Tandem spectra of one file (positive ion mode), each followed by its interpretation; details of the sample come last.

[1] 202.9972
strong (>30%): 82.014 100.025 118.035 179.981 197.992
Likely magnesium adduct ion: MgC4H7N2O4S+. RT 1.1 min.

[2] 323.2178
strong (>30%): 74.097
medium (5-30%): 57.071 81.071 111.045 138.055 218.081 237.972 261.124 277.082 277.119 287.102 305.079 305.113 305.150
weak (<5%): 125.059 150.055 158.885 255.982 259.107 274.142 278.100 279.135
Low-mass fragments fit 111.045 C6H7O2+, 81.071 C6H9+, 74.097 C4H12N+. Tentative formulas, best first: C14H31N2O6+ (score 0.09, explains 32%). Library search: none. RT 1.0 min.

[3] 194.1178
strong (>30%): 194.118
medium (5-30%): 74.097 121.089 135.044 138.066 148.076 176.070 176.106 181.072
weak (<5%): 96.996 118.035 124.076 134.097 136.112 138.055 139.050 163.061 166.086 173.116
Best ion formula, uncertain: C11H16NO2+. RT 1.1 min.

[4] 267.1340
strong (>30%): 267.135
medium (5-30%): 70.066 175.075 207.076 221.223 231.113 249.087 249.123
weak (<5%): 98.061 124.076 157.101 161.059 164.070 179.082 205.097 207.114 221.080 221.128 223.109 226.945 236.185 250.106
The ion is C13H19N2O4+. RT 1.1 min.

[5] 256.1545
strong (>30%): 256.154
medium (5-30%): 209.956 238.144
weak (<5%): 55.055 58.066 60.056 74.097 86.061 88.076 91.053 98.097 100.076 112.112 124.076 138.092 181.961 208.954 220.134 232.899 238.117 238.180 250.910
Best ion formula, uncertain: C13H22NO4+. This scan alone may not settle the call. RT 0.9 min.
Annotated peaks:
  m/z 55.055 C4H7+
  m/z 58.066 C3H8N+
  m/z 74.097 C4H12N+
  m/z 86.061 C4H8NO+
  m/z 88.076 C4H10NO+
  m/z 91.053 C7H7+
  m/z 98.097 C6H12N+
  m/z 100.076 C5H10NO+
  m/z 112.112 C7H14N+
  m/z 124.076 C7H10NO+
  m/z 138.092 C8H12NO+
  m/z 220.134 C13H18NO2+ (loss of 2 H2O)
  m/z 238.144 C13H20NO3+ (loss of H2O)
  m/z 256.154 C13H22NO4+ (precursor)

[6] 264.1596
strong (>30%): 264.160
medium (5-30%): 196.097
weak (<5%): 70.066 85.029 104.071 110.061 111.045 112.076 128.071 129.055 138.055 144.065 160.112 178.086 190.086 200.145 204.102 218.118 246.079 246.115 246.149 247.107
Best ion formula, uncertain: C15H22NO3+. RT 1.0 min.
Annotated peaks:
  m/z 70.066 C4H8N+
  m/z 85.029 C4H5O2+
  m/z 104.071 C4H10NO2+
  m/z 110.061 C6H8NO+
  m/z 111.045 C6H7O2+
  m/z 112.076 C6H10NO+
  m/z 128.071 C6H10NO2+
  m/z 129.055 C6H9O3+
  m/z 138.055 C7H8NO2+
  m/z 160.112 C11H14N+
  m/z 190.086 C11H12NO2+ (loss of C4H10O)
  m/z 196.097 C10H14NO3+ (loss of C5H8)
  m/z 200.145 C14H18N+ (loss of CH2O2 + H2O)
  m/z 204.102 C12H14NO2+ (loss of C3H8O)
  m/z 218.118 C13H16NO2+ (loss of C2H6O)
  m/z 246.149 C15H20NO2+ (loss of H2O)
  m/z 264.160 C15H22NO3+ (precursor)

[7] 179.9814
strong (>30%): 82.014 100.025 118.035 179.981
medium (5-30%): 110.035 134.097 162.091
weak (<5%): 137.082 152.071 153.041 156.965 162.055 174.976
Losses from the precursor: SO3 to 100.025. No formula scored well. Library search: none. RT 0.9 min.

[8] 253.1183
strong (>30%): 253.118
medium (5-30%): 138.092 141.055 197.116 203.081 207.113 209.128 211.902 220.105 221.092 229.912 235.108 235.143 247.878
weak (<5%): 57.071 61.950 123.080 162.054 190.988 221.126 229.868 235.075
Best ion formula, uncertain: C12H17N2O4+. RT 1.1 min.

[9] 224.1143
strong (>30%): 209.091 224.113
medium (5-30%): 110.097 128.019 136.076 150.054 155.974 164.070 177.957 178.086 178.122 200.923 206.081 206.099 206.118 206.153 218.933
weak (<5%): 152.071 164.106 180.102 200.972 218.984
Best ion formula, uncertain: C9H14N5O2+. RT 1.2 min.
Chance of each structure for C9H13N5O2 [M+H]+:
  8-(dimethylamino)-3,7-dimethylpurine-2,6-dione, CN(C)c1nc2c(c(=O)[nH]c(=O)n2C)n1C: 0.36
  8-(dimethylamino)-1,3-dimethyl-7H-purine-2,6-dione, CN(C)c1nc2c([nH]1)c(=O)n(C)c(=O)n2C: 0.04
  none of these: 0.60
Annotated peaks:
  m/z 110.097 C7H12N+
  m/z 178.086 C8H10N4O+•
  m/z 206.081 C9H10N4O2+•
  m/z 209.091 C8H11N5O2+•
  m/z 224.113 C9H14N5O2+ (precursor)

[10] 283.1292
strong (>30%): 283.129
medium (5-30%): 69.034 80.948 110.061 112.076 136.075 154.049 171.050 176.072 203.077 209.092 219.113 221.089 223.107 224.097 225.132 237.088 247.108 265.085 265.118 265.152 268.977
Best ion formula, uncertain: C13H19N2O5+. This scan alone may not settle the call. RT 1.1 min.

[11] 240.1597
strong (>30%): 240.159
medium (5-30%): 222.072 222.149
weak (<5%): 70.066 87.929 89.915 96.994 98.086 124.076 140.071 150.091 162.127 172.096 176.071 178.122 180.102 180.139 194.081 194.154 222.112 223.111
The ion is C13H22NO3+. RT 0.9 min.

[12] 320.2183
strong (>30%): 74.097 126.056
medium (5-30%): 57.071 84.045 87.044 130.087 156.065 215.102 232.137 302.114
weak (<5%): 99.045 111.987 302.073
Low-mass fragments fit 130.087 C6H12NO2+, 87.044 C4H7O2+, 84.045 C4H6NO+, 74.097 C4H12N+. Tentative formulas, best first: C14H30N3O5+ (score 0.45, explains 58%). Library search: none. RT 1.0 min.

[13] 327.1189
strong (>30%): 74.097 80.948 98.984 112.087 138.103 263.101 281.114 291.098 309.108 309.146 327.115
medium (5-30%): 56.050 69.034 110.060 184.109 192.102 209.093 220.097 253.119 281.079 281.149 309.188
Best ion formula, uncertain: C14H19N2O7+. This scan alone may not settle the call. RT 1.0 min.
Chance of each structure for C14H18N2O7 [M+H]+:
  Humilixanthin, O=C(O)C1=CC(=CC=NC(CCCO)C(=O)O)CC(C(=O)O)N1: 0.15
  none of these: 0.85
Annotated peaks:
  m/z 56.050 C3H6N+
  m/z 69.034 C4H5O+
  m/z 74.097 C4H12N+
  m/z 110.060 C6H8NO+
  m/z 192.102 C11H14NO2+
  m/z 209.093 C10H13N2O3+
  m/z 220.097 C12H14NO3+
  m/z 253.119 C12H17N2O4+ (loss of C2H2O3)
  m/z 281.114 C13H17N2O5+ (loss of CH2O2)
  m/z 291.098 C14H15N2O5+ (loss of 2 H2O)
  m/z 309.108 C14H17N2O6+ (loss of H2O)

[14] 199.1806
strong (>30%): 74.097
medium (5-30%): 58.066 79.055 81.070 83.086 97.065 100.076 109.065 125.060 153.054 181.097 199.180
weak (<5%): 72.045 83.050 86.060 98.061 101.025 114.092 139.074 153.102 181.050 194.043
C11H23N2O+; most likely C11H22N2O as [M+H]+. No structure assigned. RT 1.1 min.
Chance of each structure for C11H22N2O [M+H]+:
  3-cyclohexyl-1,1-diethylurea, CCN(CC)C(=O)NC1CCCCC1: 0.20
  none of these: 0.80
Annotated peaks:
  m/z 58.066 C3H8N+
  m/z 74.097 C4H12N+
  m/z 79.055 C6H7+
  m/z 81.070 C6H9+
  m/z 83.086 C6H11+
  m/z 97.065 C6H9O+
  m/z 100.076 C5H10NO+ (loss of C6H13N)
  m/z 109.065 C7H9O+ (loss of C4H14N2)
  m/z 114.092 C6H12NO+ (loss of C5H11N)
  m/z 199.180 C11H23N2O+ (precursor)

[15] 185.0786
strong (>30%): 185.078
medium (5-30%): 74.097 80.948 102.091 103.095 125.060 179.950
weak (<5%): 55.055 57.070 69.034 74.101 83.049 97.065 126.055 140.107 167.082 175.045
Low-mass fragments fit 126.055 C6H8NO2+, 57.070 C4H9+, 55.055 C4H7+. No formula scored well. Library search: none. RT 1.1 min.

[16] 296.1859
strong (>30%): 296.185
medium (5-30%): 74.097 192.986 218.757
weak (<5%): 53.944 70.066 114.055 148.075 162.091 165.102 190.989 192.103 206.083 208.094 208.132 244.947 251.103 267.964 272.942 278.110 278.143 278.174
Best ion formula, uncertain: C16H26NO4+. This scan alone may not settle the call. RT 1.0 min.

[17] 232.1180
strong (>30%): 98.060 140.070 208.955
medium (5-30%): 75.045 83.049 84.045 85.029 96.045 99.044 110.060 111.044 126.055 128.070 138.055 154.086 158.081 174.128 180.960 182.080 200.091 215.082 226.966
Best ion formula, uncertain: C10H18NO5+. RT 1.1 min.
Annotated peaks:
  m/z 75.045 C3H7O2+
  m/z 83.049 C5H7O+
  m/z 84.045 C4H6NO+
  m/z 85.029 C4H5O2+
  m/z 96.045 C5H6NO+
  m/z 98.060 C5H8NO+
  m/z 99.044 C5H7O2+
  m/z 110.060 C6H8NO+
  m/z 111.044 C6H7O2+
  m/z 126.055 C6H8NO2+
  m/z 128.070 C6H10NO2+
  m/z 138.055 C7H8NO2+ (loss of C3H10O3)
  m/z 140.070 C7H10NO2+ (loss of C3H8O3)
  m/z 154.086 C8H12NO2+ (loss of C2H6O3)
  m/z 158.081 C7H12NO3+ (loss of C3H6O2)

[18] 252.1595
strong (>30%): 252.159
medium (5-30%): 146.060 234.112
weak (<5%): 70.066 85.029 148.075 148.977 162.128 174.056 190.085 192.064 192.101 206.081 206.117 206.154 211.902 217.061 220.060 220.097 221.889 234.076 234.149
C14H22NO3+; most likely C14H21NO3 as [M+H]+. No structure assigned. RT 1.1 min.

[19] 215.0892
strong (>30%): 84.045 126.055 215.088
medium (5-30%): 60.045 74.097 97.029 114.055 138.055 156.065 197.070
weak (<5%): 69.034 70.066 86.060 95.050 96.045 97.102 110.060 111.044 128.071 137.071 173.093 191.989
Low-mass fragments fit 138.055 C7H8NO2+, 84.045 C4H6NO+. Commonly read as 84.045 (glutamate or glutamine fragment), though other structures fit. No formula scored well. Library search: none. RT 1.0 min.

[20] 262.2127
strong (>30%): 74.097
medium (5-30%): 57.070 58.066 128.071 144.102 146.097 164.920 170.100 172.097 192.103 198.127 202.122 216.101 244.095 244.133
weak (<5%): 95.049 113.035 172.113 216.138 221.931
Best ion formula, uncertain: C12H28N3O3+. This ion alone may not settle the call. RT 1.1 min.
Annotated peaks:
  m/z 57.070 C4H9+
  m/z 58.066 C3H8N+
  m/z 74.097 C4H12N+
  m/z 113.035 C4H5N2O2+
  m/z 128.071 C6H10NO2+
  m/z 144.102 C7H14NO2+

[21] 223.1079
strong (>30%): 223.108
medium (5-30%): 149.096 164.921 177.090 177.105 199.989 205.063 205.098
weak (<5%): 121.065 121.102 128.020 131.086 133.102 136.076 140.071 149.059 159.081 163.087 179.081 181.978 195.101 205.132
Best ion formula, uncertain: C11H15N2O3+. RT 1.1 min.
Annotated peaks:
  m/z 121.065 C8H9O+
  m/z 121.102 C9H13+
  m/z 131.086 C10H11+ (loss of CH4N2O3)
  m/z 133.102 C10H13+ (loss of CH2N2O3)
  m/z 136.076 C8H10NO+ (loss of C3H5NO2)
  m/z 140.071 C7H10NO2+ (loss of C4H5NO)
  m/z 149.059 C9H9O2+ (loss of C2H6N2O)
  m/z 149.096 C10H13O+ (loss of CH2N2O2)
  m/z 163.087 C9H11N2O+ (loss of C2H4O2)
  m/z 179.081 C9H11N2O2+ (loss of C2H4O)
  m/z 205.098 C11H13N2O2+ (loss of H2O)
  m/z 223.108 C11H15N2O3+ (precursor)

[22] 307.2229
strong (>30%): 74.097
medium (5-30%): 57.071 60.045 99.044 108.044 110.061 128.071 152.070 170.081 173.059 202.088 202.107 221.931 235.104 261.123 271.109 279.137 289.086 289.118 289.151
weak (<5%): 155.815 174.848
Low-mass fragments fit 99.044 C5H7O2+, 74.097 C4H12N+. No formula scored well. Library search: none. RT 1.1 min.

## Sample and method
Source given for the study: environmental samples
Acquired on: Q Exactive
Sample: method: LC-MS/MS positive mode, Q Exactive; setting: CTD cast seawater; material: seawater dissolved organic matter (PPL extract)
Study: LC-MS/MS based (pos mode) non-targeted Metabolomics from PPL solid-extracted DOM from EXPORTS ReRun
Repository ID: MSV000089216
